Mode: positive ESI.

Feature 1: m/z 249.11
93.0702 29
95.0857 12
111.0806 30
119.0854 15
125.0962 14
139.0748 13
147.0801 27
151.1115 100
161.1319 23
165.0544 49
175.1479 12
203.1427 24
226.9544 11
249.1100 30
Fragments with one fitting formula: 151.1115 C10H15O+, 125.0962 C8H13O+, 119.0854 C9H11+, 111.0806 C7H11O+, 95.0857 C7H11+, 93.0702 C7H9+. No confident formula. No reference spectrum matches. Observed at 3.0 min.

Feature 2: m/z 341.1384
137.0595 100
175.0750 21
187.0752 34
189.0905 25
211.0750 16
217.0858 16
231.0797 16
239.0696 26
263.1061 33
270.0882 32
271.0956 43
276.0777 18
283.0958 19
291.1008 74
No confident formula. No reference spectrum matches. Observed at 3.0 min.

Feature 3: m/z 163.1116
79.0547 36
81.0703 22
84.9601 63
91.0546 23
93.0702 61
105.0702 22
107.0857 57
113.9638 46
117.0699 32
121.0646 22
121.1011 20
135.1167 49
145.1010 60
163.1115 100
Fragments with one fitting formula: 145.1010 C11H13+, 121.0646 C8H9O+, 117.0699 C9H9+, 107.0857 C8H11+, 105.0702 C8H9+, 93.0702 C7H9+, 91.0546 C7H7+, 81.0703 C6H9+, 79.0547 C6H7+. Commonly read as 91.0546 (benzyl or tropylium), though other structures fit. No confident formula. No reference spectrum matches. Observed at 3.0 min.

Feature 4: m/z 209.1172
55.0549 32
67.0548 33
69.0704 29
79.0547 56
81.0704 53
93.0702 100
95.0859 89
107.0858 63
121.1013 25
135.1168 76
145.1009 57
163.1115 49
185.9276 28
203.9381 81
Fragments with one fitting formula: 145.1009 C11H13+, 107.0858 C8H11+, 95.0859 C7H11+, 93.0702 C7H9+, 81.0704 C6H9+, 79.0547 C6H7+, 69.0704 C5H9+, 67.0548 C5H7+. No confident formula. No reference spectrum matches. Observed at 3.0 min.

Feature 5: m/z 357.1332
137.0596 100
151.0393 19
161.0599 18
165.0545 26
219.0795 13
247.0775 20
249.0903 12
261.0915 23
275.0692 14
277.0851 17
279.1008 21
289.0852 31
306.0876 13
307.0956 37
No confident formula. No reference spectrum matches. Observed at 3.0 min.

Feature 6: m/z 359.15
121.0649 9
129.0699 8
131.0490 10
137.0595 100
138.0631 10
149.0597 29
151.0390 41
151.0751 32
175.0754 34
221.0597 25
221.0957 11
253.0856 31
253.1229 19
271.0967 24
Fragments with one fitting formula: 129.0699 C10H9+, 121.0649 C8H9O+. No confident formula. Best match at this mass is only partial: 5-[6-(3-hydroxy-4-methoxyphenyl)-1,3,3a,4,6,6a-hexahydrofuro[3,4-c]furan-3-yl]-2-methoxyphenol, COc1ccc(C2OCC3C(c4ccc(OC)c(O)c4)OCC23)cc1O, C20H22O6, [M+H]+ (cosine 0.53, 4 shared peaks). Observed at 3.0 min.

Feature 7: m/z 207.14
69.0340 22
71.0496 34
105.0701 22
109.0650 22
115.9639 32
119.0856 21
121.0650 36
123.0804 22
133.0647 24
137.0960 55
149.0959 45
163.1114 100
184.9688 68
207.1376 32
Fragments with one fitting formula: 121.0650 C8H9O+, 119.0856 C9H11+, 109.0650 C7H9O+, 105.0701 C8H9+, 71.0496 C4H7O+, 69.0340 C4H5O+. No confident formula. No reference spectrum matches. Observed at 3.0 min.

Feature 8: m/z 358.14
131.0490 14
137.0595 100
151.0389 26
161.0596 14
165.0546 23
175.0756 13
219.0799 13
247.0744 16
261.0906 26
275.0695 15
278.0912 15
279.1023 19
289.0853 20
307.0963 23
No confident formula. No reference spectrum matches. Observed at 3.0 min.

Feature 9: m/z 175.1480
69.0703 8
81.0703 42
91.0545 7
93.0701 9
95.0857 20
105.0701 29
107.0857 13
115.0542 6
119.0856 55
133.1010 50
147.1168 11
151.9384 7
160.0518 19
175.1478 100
Fragments with one fitting formula: 147.1168 C11H15+, 119.0856 C9H11+, 107.0857 C8H11+, 105.0701 C8H9+, 95.0857 C7H11+, 93.0701 C7H9+, 91.0545 C7H7+, 81.0703 C6H9+, 69.0703 C5H9+. No confident formula. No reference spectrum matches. Observed at 3.1 min.

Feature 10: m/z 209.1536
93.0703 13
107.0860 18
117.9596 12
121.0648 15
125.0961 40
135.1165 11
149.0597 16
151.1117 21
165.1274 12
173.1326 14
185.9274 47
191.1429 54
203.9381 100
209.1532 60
Fragments with one fitting formula: 165.1274 C11H17O+, 151.1117 C10H15O+, 125.0961 C8H13O+, 121.0648 C8H9O+, 107.0860 C8H11+, 93.0703 C7H9+. No confident formula. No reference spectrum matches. Observed at 3.1 min.

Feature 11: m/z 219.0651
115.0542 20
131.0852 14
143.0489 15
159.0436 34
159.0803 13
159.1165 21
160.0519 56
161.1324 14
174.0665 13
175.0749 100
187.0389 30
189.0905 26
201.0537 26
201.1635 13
Fragments with one fitting formula: 143.0489 C10H7O+, 131.0852 C10H11+, 115.0542 C9H7+. No confident formula. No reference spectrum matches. Observed at 3.1 min.

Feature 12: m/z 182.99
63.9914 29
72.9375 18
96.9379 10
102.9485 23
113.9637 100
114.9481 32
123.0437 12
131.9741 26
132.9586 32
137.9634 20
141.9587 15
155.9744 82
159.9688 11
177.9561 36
Likely inorganic or metal-containing ion. Observed at 3.1 min.

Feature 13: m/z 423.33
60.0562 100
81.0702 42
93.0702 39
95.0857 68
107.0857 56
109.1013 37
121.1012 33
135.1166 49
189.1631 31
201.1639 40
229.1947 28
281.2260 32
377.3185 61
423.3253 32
Fragments with one fitting formula: 109.1013 C8H13+, 107.0857 C8H11+, 95.0857 C7H11+, 93.0702 C7H9+, 81.0702 C6H9+. No confident formula. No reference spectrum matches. Observed at 3.1 min.

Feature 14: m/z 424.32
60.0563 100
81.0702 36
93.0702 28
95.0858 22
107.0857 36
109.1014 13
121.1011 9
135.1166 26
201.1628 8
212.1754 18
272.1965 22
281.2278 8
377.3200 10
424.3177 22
Fragments with one fitting formula: 109.1014 C8H13+, 107.0857 C8H11+, 95.0858 C7H11+, 93.0702 C7H9+, 81.0702 C6H9+. No confident formula. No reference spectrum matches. Observed at 3.1 min.

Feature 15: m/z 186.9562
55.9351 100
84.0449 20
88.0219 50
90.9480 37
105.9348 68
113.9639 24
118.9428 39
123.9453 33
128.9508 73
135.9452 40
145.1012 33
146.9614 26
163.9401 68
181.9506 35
Likely inorganic or metal-containing ion. Observed at 3.1 min.

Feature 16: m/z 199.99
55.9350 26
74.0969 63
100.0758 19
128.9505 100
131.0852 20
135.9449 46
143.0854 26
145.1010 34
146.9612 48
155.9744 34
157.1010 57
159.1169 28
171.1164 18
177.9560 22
Likely iron adduct ion: FeC4H13O3Cl+. Observed at 3.1 min.

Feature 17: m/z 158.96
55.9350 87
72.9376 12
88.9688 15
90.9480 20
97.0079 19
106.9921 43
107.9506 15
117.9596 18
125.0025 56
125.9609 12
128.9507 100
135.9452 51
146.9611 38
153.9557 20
Likely inorganic or metal-containing ion. Observed at 3.1 min.

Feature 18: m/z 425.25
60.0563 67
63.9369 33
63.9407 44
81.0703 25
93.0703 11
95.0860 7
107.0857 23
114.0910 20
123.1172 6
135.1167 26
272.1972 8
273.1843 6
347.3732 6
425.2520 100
Fragments with one fitting formula: 123.1172 C9H15+, 114.0910 C6H12NO+, 107.0857 C8H11+, 95.0860 C7H11+, 93.0703 C7H9+, 81.0703 C6H9+. No confident formula. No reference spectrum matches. Observed at 3.1 min.

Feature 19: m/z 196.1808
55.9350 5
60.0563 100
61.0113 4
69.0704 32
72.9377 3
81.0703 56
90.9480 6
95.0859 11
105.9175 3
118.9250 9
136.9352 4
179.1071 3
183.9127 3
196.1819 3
Fragments with one fitting formula: 95.0859 C7H11+, 81.0703 C6H9+, 69.0704 C5H9+. No confident formula. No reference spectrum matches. Observed at 3.1 min.

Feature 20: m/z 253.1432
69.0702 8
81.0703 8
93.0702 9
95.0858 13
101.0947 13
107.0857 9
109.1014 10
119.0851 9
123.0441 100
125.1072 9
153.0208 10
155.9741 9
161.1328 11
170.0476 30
Fragments with one fitting formula: 161.1328 C12H17+, 125.1072 C7H13N2+, 123.0441 C7H7O2+, 109.1014 C8H13+, 107.0857 C8H11+, 95.0858 C7H11+, 93.0702 C7H9+, 81.0703 C6H9+, 69.0702 C5H9+. No confident formula. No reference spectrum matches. Observed at 3.1 min.

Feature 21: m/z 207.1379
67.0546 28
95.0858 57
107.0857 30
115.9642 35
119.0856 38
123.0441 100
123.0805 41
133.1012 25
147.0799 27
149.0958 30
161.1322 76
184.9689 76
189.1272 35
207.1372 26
Fragments with one fitting formula: 161.1322 C12H17+, 149.0958 C10H13O+, 123.0805 C8H11O+, 123.0441 C7H7O2+, 119.0856 C9H11+, 107.0857 C8H11+, 95.0858 C7H11+, 67.0546 C5H7+. No confident formula. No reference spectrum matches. Observed at 3.2 min.

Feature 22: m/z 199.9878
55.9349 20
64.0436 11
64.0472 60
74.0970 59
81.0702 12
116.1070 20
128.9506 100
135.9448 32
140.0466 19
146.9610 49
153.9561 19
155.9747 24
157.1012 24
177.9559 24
Likely iron adduct ion: FeC5H8N2O3+. Observed at 3.2 min.

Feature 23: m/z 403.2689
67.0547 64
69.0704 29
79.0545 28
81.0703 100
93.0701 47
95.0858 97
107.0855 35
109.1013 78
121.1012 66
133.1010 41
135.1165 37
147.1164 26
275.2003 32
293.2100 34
Fragments with one fitting formula: 147.1164 C11H15+, 109.1013 C8H13+, 107.0855 C8H11+, 95.0858 C7H11+, 93.0701 C7H9+, 81.0703 C6H9+, 79.0545 C6H7+, 69.0704 C5H9+, 67.0547 C5H7+. No confident formula. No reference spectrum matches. Observed at 3.2 min.

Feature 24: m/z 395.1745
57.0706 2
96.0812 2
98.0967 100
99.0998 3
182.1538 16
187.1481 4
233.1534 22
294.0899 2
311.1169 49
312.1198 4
Fragments with one fitting formula: 98.0967 C6H12N+. No confident formula. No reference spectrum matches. Observed at 3.2 min.

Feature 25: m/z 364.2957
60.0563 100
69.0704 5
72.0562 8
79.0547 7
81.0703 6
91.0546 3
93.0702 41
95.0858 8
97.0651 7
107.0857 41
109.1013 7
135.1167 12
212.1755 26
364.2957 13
Fragments with one fitting formula: 109.1013 C8H13+, 107.0857 C8H11+, 97.0651 C6H9O+, 95.0858 C7H11+, 93.0702 C7H9+, 81.0703 C6H9+, 79.0547 C6H7+, 72.0562 C2H6N3+, 69.0704 C5H9+. No confident formula. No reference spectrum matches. Observed at 3.2 min.

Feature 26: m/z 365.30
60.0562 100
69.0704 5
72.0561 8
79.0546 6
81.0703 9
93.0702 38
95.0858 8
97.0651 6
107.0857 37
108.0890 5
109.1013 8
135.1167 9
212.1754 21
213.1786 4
Tentative composition C21H38N3O2+. The selected precursor is its M+1 isotope peak. Observed at 3.2 min.

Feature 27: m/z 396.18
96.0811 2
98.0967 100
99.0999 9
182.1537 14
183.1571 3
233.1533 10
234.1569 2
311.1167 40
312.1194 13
Fragments with one fitting formula: 98.0967 C6H12N+. No confident formula. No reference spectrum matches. Observed at 3.2 min.

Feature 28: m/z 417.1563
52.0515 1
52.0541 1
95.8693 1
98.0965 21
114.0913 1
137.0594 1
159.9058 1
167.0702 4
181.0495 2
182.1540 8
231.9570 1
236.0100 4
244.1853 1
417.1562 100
Fragments with one fitting formula: 114.0913 C6H12NO+, 98.0965 C6H12N+. No confident formula. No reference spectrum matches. Observed at 3.2 min.

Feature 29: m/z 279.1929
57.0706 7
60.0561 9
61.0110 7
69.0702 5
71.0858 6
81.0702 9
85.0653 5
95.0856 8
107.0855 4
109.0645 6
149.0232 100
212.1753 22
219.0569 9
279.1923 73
Fragments with one fitting formula: 95.0856 C7H11+, 81.0702 C6H9+, 71.0858 C5H11+, 69.0702 C5H9+. No confident formula. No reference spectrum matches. Observed at 3.2 min.

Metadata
Organism: Euphorbiaceae
Mass spectrometer: Q-Exactive Plus
Preparation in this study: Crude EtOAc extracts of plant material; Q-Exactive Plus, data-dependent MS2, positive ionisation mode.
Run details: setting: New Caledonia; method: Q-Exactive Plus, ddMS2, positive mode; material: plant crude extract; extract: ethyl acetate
Study: New Caledonian Euphorbiaceae part1
Tags: euphorbiaceae, new-caledonia
